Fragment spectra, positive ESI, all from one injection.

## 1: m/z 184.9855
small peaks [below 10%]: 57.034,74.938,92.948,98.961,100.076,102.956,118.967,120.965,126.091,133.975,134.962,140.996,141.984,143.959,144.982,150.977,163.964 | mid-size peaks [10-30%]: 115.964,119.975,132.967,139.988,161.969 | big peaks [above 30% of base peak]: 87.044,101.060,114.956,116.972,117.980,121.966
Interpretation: Likely inorganic or metal-containing ion. Observed at 396 s.

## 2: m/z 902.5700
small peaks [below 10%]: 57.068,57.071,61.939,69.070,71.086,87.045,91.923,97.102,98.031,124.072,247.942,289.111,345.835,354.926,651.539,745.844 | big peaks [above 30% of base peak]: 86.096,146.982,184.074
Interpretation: Fragments with one fitting formula: 87.045 C4H7O2+, 86.096 C5H12N+, 71.086 C5H11+, 69.070 C5H9+, 57.071 C4H9+. Observed at 397 s.

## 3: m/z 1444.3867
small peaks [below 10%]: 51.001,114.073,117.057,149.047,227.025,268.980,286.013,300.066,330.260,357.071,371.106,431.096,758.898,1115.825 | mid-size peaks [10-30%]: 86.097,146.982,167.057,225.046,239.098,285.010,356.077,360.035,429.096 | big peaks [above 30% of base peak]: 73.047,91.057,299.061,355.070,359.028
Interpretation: Likely siloxane background ion. Observed at 398 s.

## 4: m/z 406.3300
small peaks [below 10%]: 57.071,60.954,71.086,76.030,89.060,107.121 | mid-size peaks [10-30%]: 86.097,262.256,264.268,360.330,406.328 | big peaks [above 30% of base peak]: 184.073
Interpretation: Fragments with one fitting formula: 86.097 C5H12N+, 71.086 C5H11+, 57.071 C4H9+. Observed at 401 s.

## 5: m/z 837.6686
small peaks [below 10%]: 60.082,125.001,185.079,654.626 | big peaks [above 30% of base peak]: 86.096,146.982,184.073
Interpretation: Best ion formula, uncertain: C47H93N2NaO6P+. What was isolated is the M+2 isotope of that ion. Observed at 406 s.

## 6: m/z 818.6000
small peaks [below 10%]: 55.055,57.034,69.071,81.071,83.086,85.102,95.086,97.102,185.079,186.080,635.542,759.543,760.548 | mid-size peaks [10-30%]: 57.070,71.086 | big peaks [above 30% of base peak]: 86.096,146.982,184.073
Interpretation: Best ion formula, uncertain: C48H85NO7P+. A better scan would help confirm this. Observed at 407 s.
Assigned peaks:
  m/z 57.034 C3H5O+
  m/z 57.070 C4H9+
  m/z 69.071 C5H9+
  m/z 71.086 C5H11+
  m/z 81.071 C6H9+
  m/z 83.086 C6H11+
  m/z 85.102 C6H13+
  m/z 86.096 C5H12N+
  m/z 97.102 C7H13+
  m/z 184.073 C5H15NO4P+

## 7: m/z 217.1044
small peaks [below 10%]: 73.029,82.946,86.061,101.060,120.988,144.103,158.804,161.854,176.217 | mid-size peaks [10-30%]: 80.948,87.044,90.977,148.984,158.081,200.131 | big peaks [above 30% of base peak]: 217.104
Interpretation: No annotation. Observed at 409 s.

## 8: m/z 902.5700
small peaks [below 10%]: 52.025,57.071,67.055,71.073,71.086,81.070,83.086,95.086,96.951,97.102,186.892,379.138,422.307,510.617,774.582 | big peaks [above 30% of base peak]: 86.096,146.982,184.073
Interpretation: Fragments with one fitting formula: 86.096 C5H12N+, 83.086 C6H11+, 71.086 C5H11+. Observed at 409 s.

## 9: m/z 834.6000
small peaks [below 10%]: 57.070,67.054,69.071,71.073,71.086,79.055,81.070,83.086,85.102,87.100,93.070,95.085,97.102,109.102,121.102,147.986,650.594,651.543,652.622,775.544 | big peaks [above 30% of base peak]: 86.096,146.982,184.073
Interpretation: Best ion formula, uncertain: C46H86NNaO8P+. Likely class: Glycerophospholipids. Observed at 410 s.
Assigned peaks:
  m/z 57.070 C4H9+
  m/z 67.054 C5H7+
  m/z 81.070 C6H9+
  m/z 86.096 C5H12N+
  m/z 93.070 C7H9+
  m/z 95.085 C7H11+
  m/z 146.982 C2H5NaO4P+
  m/z 652.622 C41H82NO4+

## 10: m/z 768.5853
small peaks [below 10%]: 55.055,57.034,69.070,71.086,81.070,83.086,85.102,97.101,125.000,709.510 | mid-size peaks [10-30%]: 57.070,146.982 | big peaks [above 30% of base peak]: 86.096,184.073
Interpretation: Best ion formula, uncertain: C44H83NO7P+. Observed at 411 s.
Assigned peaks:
  m/z 57.070 C4H9+
  m/z 69.070 C5H9+
  m/z 71.086 C5H11+
  m/z 83.086 C6H11+
  m/z 85.102 C6H13+
  m/z 86.096 C5H12N+
  m/z 97.101 C7H13+
  m/z 125.000 C2H6O4P+
  m/z 184.073 C5H15NO4P+

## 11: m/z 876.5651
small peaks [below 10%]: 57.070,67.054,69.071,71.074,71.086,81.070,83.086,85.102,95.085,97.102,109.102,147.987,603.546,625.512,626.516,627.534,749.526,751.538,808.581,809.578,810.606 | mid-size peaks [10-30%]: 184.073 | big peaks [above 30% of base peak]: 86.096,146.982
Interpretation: Fragments with one fitting formula: 95.085 C7H11+, 86.096 C5H12N+, 81.070 C6H9+. Observed at 412 s.

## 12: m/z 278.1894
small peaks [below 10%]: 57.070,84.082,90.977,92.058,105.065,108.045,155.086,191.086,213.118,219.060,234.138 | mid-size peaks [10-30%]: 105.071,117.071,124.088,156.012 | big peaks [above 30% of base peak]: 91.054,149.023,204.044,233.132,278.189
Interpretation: Composition C20H24N+; not identified further. Observed at 412 s.

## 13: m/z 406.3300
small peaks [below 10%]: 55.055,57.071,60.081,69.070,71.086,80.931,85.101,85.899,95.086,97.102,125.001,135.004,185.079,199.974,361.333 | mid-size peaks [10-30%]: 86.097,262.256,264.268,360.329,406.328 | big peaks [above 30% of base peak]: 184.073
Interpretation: Fragments with one fitting formula: 86.097 C5H12N+, 57.071 C4H9+. Observed at 412 s.

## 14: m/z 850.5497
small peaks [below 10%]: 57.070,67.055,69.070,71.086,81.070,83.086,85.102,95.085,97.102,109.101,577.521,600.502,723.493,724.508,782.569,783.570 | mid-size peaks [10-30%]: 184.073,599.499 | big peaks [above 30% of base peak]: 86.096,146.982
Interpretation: Fragments with one fitting formula: 95.085 C7H11+, 86.096 C5H12N+, 81.070 C6H9+, 57.070 C4H9+. Observed at 413 s.

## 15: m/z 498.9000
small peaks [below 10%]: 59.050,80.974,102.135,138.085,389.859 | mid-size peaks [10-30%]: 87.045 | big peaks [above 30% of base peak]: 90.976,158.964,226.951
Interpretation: Probably not a sample metabolite as such: salt cluster ion, C7H3O10F6Na6+. Observed at 413 s.

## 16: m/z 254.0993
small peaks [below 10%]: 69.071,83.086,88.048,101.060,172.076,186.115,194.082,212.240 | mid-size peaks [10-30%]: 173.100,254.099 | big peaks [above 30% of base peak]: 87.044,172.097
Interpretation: [M+Na]+ of C10H17NO5; best candidate, uncertain: 2-[acetyl(2-acetyloxyethyl)amino]ethyl acetate, CC(=O)OCCN(CCOC(C)=O)C(C)=O. Likely class: Carboxylic acids and derivatives. Observed at 414 s.
Assigned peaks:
  m/z 87.044 C4H7O2+
  m/z 172.097 C8H14NO3+ loss of C2H3NaO2
  m/z 194.082 C10H12NO3+ loss of H5NaO2
  m/z 254.099 precursor
Structure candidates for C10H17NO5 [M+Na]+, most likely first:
  0.65 2-[acetyl(2-acetyloxyethyl)amino]ethyl acetate, CC(=O)OCCN(CCOC(C)=O)C(C)=O
  0.35 something else

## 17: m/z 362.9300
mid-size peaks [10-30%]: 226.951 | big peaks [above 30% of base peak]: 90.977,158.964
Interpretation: Probably not a sample metabolite as such: salt cluster ion, C2H9O10SNa6+. Observed at 415 s.

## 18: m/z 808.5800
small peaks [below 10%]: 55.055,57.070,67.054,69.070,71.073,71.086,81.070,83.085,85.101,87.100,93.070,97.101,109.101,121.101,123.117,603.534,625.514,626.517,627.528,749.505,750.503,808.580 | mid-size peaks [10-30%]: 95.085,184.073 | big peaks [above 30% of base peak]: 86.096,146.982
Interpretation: C44H84NNaO8P+; most likely C44H84NO8P as [M+Na]+. No structure assigned. Observed at 417 s.
Assigned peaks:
  m/z 57.070 C4H9+
  m/z 67.054 C5H7+
  m/z 71.086 C5H11+
  m/z 81.070 C6H9+
  m/z 86.096 C5H12N+
  m/z 95.085 C7H11+
  m/z 109.101 C8H13+
  m/z 146.982 C2H5NaO4P+
  m/z 749.505 C41H75NaO8P+ loss of C3H9N
  m/z 808.580 precursor

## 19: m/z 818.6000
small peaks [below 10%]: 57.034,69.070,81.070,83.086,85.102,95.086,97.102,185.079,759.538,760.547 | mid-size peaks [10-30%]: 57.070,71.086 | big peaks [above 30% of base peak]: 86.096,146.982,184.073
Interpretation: Best ion formula, uncertain: C48H85NO7P+. A better scan would help confirm this. Observed at 418 s.
Assigned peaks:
  m/z 57.034 C3H5O+
  m/z 57.070 C4H9+
  m/z 71.086 C5H11+
  m/z 81.070 C6H9+
  m/z 83.086 C6H11+
  m/z 85.102 C6H13+
  m/z 86.096 C5H12N+
  m/z 97.102 C7H13+
  m/z 184.073 C5H15NO4P+

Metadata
Acquired on: Q Exactive
Study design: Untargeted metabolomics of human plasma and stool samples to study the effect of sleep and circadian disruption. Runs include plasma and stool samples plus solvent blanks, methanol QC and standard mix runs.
Method: C18 RP-UHPLC, positive mode, Q Exactive
Run type: blank
Study: ONR HumanStudy
